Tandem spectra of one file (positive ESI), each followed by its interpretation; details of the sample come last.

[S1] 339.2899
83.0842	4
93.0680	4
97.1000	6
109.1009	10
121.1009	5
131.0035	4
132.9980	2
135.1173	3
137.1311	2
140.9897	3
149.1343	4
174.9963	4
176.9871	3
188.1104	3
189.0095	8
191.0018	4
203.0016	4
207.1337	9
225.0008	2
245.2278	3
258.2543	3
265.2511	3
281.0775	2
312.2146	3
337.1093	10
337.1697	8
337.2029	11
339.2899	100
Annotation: Ion formula probably C21H39O3+. Retention 574 s.

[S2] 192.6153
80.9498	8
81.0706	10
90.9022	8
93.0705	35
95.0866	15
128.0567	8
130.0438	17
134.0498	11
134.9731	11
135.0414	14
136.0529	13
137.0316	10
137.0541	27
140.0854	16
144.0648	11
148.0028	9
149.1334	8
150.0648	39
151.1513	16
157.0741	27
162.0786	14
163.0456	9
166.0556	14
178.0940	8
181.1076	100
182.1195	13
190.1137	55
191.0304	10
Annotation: Unassigned. Retention 566 s.

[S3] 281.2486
81.0718	10
83.0859	48	C6H11+
95.0850	17	C7H11+
97.1002	33
105.0698	13	C8H9+
109.1029	19
111.1191	18
119.0848	16
123.1177	18	C9H15+
125.1313	21
133.1028	15
137.0954	13
147.1185	20
149.1331	11	C11H17+
151.1149	24
151.1476	11
163.1488	10	C12H19+
165.1634	10	C12H21+
175.1521	18
179.1433	13	C12H19O+
179.1812	21
193.1591	17	C13H21O+
221.2287	13
245.2279	75	C18H29+
246.2296	14
263.2379	100	C18H31O+
264.2415	22
281.2481	34	precursor
Annotation: A weak lead: FA 18:2, C18H32O2, [M+H]+. This scan alone may not settle the call. Retention 571 s.

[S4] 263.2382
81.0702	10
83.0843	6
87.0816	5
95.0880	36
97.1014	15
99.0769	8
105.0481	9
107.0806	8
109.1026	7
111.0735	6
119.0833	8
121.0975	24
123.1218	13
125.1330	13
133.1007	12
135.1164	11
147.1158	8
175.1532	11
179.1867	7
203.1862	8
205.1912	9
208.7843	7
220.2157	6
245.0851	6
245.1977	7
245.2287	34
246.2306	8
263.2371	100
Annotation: Ion formula C18H31O+; adduct and structure open. Retention 571 s.

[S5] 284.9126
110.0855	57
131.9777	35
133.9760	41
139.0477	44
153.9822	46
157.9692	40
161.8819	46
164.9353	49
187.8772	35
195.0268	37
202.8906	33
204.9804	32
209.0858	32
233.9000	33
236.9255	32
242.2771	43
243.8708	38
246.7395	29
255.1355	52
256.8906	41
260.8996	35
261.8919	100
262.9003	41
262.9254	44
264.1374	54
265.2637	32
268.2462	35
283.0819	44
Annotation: Likely inorganic or metal-containing ion. Retention 585 s.

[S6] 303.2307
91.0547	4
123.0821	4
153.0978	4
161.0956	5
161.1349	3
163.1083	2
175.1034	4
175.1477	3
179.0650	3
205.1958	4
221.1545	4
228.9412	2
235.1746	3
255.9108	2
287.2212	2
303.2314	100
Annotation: Ion formula probably C20H31O2+. This scan alone may not settle the call. Retention 570 s.

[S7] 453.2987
95.0857	8	C7H11+
99.1181	10	C7H15+
113.0034	19
162.9704	9
169.0264	67	C4H10O5P+
170.0354	7
171.0330	7
187.0331	16
188.9428	7
193.9225	7
233.0688	9
295.9625	9
307.8209	9
341.3079	100	C21H41O3+
341.3609	9
342.3022	17
343.3225	12	C21H43O3+
355.8151	8
386.1980	7
386.8465	8
387.8062	8
394.7546	8
402.7674	11
417.8631	11
433.1333	7
435.2784	44
436.2886	11
448.2311	10
Annotation: [M+H]+ of C22H45O7P; probably CCCCCCCCCCCCCCCCCC(=O)OCC(O)COP(=O)(O)OC or a near isomer. Likely class: Glycerophospholipids. Retention 588 s.
Structure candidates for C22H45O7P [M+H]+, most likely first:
  0.71 CCCCCCCCCCCCCCCCCC(=O)OCC(O)COP(=O)(O)OC
  0.29 none of these

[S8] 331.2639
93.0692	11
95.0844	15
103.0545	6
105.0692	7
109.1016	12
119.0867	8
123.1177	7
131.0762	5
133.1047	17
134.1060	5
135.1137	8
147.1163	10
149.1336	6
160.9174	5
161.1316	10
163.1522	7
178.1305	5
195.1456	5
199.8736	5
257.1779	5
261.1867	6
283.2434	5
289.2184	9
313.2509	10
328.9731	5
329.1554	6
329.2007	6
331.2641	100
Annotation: Ion formula C22H35O2+; adduct and structure open. Retention 578 s.

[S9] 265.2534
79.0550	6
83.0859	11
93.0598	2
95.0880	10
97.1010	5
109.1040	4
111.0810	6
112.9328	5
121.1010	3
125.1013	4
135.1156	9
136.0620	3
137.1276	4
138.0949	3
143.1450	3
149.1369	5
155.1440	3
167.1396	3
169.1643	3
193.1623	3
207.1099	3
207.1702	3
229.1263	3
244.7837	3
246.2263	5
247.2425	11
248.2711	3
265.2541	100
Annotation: Likely the lipid FA 18:1 (C18H34O2, [M+H-H2O]+). Retention 573 s.

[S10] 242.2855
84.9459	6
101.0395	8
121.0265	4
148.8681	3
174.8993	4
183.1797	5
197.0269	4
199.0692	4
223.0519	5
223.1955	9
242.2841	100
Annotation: Ion formula C16H36N+; adduct and structure open. This scan alone may not settle the call. Retention 569 s.

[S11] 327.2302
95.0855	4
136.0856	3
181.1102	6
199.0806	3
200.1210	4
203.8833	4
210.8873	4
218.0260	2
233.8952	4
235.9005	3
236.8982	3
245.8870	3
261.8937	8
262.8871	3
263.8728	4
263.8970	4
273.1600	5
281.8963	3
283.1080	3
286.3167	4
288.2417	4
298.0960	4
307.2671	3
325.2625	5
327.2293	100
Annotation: Ion formula C20H32NaO2+; adduct and structure open. This ion alone may not settle the call. Retention 567 s.

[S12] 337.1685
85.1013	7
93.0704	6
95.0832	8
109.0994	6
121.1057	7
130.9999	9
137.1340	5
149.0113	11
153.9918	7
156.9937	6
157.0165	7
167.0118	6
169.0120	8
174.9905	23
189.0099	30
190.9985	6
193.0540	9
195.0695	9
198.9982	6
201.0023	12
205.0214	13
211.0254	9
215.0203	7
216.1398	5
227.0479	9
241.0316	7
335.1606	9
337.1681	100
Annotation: Fragments with one fitting formula: 93.0704 C7H9+, 85.1013 C6H13+. Retention 570 s.

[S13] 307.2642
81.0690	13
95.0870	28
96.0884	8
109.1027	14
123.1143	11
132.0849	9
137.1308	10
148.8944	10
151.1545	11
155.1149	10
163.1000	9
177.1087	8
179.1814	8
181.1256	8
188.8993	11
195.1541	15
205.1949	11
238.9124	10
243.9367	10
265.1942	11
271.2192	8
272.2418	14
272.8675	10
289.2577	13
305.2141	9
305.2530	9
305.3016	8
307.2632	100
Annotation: Ion formula probably C20H35O2+. Retention 591 s.

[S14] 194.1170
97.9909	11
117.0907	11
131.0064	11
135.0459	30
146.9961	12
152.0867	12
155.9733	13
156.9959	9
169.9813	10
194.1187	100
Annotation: Ion formula probably C11H16NO2+. This scan alone may not settle the call. Retention 579 s.

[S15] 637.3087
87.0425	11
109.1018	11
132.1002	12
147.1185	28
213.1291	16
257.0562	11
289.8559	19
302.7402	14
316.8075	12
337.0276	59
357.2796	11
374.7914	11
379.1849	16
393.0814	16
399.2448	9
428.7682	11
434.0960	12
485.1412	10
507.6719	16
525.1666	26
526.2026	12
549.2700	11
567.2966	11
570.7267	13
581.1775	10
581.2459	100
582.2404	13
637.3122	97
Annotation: Precursor loses C4H8 to 581.2459. Fragments with one fitting formula: 109.1018 C8H13+. Retention 595 s.

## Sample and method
Source: Mus musculus
Mass spectrometer: maXis
Study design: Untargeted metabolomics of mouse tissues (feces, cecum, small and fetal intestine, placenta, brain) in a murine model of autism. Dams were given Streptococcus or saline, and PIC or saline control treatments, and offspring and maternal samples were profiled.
Run details: material: small intestine
Project: CalTech murine model autism study
